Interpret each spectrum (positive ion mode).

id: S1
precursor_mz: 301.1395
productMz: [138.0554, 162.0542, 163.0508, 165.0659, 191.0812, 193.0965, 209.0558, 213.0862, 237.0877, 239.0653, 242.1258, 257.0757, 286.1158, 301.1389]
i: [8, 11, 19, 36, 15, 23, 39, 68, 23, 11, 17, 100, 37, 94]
C13H21N2O6+; most likely C13H20N2O6 as [M+H]+. No structure assigned. Likely class: Carboxylic acids and derivatives. RT = 0.4 min.
Peak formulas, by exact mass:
301.1389 = precursor
239.0653 = C10H11N2O5+ (C3H10O lost)
237.0877 = C11H13N2O4+ (C2H8O2 lost)
213.0862 = C9H13N2O4+ (C4H8O2 lost)
193.0965 = C10H13N2O2+
191.0812 = C10H11N2O2+
165.0659 = C8H9N2O2+
163.0508 = C8H7N2O2+
162.0542 = C9H8NO2+
138.0554 = C7H8NO2+

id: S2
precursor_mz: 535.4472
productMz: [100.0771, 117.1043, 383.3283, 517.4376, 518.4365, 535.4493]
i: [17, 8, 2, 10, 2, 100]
C32H59N2O4+; most likely C32H58N2O4 as [M+H]+. No structure assigned. Likely class: Steroids and steroid derivatives. RT = 5.0 min.
Peak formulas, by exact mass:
535.4493 = precursor
517.4376 = C32H57N2O3+ (H2O lost)
383.3283 = C22H43N2O3+
100.0771 = C5H10NO+

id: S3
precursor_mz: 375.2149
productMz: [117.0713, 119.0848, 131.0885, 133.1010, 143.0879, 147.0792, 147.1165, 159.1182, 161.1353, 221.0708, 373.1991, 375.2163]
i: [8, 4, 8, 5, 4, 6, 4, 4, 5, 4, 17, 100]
Ion formula probably C20H32NaO5+. RT = 5.3 min

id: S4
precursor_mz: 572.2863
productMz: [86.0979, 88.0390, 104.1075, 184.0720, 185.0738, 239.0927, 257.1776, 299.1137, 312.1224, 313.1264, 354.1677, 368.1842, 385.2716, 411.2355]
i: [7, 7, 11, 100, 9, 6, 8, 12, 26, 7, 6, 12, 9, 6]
By mass alone: 104.1075 C5H14NO+, 88.0390 C3H6NO2+, 86.0979 C5H12N+. No formula scored well. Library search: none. RT = 6.6 min

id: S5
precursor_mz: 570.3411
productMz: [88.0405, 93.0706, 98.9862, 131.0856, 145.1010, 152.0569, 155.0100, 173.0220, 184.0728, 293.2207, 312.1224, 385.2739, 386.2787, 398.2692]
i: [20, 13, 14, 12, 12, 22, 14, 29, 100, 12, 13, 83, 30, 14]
By mass alone: 131.0856 C10H11+, 93.0706 C7H9+, 88.0405 C3H6NO2+. Formula candidates: C31H49NNaO7+ (score 0.13, explains 92%). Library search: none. RT = 6.7 min

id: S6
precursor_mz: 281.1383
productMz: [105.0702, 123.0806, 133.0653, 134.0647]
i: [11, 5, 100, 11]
C15H21O5+; most likely C15H20O5 as [M+H]+. No structure assigned. RT = 6.9 min.
Peak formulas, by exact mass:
133.0653 = C9H9O+
123.0806 = C8H11O+
105.0702 = C8H9+

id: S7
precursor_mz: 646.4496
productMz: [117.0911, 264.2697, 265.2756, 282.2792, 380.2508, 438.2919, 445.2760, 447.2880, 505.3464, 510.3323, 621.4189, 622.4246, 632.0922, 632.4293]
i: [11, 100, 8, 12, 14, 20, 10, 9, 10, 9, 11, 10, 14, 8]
Formula candidates: C41H60NO5+ (score 0.14, explains 75%). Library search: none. RT = 11.5 min

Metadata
Source given for the study: food metagenome
Instrument: maXis
Extract: ethanol-water (19:1)
Method: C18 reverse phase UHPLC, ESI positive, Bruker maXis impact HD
Setting: solid material, frozen
Material: Herring_raw
Dataset: GFOP - Food - Beverage - Data set 1
Keywords: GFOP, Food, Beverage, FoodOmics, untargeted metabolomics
